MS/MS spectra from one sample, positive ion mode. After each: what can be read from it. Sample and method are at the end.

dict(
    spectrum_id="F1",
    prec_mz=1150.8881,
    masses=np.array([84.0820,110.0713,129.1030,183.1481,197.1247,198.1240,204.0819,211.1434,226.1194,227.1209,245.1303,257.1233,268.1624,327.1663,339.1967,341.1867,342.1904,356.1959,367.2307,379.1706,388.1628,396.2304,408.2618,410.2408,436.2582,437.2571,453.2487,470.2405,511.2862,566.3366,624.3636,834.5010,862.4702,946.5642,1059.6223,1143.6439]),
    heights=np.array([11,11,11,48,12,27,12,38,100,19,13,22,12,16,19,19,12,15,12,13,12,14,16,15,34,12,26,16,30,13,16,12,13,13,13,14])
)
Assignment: Small ions: 129.1030 C6H13N2O+, 110.0713 C5H8N3+. RT = 5.0 min

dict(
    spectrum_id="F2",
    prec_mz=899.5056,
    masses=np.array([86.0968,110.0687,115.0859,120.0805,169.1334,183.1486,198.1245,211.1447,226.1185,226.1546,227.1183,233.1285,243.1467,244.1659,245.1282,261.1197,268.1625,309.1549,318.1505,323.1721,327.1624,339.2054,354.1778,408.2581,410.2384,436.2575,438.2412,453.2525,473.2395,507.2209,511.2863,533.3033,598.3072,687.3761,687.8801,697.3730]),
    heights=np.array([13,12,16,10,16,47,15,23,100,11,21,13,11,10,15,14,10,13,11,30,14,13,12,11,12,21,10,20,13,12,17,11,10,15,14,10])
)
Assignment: Small ions: 120.0805 C8H10N+, 115.0859 C5H11N2O+, 86.0968 C5H12N+. RT = 5.0 min

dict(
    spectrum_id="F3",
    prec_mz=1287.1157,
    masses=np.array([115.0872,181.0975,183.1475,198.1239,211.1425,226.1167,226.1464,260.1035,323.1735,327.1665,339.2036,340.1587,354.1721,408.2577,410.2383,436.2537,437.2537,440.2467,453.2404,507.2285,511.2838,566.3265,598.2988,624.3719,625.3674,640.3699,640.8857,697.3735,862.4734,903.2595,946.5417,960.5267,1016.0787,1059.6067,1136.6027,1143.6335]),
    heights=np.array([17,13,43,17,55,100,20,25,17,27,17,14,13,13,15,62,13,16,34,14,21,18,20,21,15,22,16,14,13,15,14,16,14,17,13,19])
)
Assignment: Small ions: 115.0872 C5H11N2O+. RT = 5.0 min

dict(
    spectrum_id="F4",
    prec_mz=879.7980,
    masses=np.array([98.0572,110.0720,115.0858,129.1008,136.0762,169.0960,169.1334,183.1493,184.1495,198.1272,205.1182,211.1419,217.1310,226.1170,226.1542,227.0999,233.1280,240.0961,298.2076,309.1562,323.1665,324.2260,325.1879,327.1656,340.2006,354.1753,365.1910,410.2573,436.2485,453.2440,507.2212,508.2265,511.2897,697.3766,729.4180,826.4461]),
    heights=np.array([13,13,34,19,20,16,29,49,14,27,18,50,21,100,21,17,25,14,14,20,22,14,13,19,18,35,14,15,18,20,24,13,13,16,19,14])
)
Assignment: Small ions: 136.0762 C8H10NO+, 115.0858 C5H11N2O+. Possible markers: 136.0762 (tyrosine immonium). RT = 5.0 min

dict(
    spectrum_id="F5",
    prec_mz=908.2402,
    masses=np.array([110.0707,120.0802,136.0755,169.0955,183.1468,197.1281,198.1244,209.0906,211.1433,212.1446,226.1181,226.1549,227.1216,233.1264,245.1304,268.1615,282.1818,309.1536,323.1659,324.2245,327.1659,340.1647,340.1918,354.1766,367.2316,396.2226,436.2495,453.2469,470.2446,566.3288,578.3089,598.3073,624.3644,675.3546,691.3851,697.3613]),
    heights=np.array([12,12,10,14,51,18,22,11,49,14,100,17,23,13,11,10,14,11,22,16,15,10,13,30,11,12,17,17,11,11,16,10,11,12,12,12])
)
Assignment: Small ions: 120.0802 C8H10N+, 110.0707 C5H8N3+. RT = 5.1 min

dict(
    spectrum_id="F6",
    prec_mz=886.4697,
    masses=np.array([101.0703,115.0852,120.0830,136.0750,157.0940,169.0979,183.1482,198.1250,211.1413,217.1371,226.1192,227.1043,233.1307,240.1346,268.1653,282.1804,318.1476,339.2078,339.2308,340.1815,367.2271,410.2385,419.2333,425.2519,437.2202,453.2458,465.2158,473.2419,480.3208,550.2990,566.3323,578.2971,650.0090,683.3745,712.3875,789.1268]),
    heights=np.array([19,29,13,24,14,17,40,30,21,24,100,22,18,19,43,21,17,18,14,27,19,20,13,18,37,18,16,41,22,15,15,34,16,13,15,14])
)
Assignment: Small ions: 101.0703 C4H9N2O+. RT = 4.7 min

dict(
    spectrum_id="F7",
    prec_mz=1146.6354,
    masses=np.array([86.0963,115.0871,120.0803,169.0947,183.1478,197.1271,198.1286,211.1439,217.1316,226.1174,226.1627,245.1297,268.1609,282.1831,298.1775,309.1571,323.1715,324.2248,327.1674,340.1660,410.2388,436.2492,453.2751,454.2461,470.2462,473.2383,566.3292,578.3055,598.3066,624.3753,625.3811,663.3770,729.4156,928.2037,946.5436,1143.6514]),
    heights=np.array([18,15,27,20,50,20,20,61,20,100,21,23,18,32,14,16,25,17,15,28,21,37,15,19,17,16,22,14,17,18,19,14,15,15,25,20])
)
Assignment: Small ions: 120.0803 C8H10N+, 115.0871 C5H11N2O+, 86.0963 C5H12N+. Possible markers: 120.0803 (phenylalanine immonium), 86.0963 (leucine or isoleucine immonium). RT = 5.1 min

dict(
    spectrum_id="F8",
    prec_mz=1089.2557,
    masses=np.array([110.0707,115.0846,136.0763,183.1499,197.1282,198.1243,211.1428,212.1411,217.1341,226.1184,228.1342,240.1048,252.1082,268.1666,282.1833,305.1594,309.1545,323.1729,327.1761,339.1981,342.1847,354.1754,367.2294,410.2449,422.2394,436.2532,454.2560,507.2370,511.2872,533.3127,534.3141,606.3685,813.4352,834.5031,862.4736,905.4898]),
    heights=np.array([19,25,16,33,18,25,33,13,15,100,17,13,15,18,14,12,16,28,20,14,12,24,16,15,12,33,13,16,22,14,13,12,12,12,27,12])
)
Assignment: Small ions: 136.0763 C8H10NO+, 110.0707 C5H8N3+. Possible markers: 136.0763 (tyrosine immonium), 110.0707 (histidine immonium). RT = 5.1 min

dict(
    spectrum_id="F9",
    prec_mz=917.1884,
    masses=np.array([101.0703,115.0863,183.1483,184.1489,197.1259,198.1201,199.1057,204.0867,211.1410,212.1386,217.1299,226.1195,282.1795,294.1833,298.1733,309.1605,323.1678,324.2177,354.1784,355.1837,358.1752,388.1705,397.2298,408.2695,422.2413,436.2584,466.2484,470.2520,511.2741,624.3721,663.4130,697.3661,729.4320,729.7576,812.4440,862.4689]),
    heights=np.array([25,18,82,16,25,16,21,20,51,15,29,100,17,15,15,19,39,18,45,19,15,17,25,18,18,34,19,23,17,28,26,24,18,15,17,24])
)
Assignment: Small ions: 115.0863 C5H11N2O+, 101.0703 C4H9N2O+. RT = 4.9 min

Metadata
Source: Homo sapiens
Instrument: maXis
Method: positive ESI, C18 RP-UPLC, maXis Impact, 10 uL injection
Clinical group: healthy
Material: breast milk
Extract: methanol-water (4:1)
Keywords: breast milk, GNPS, SEED CMI
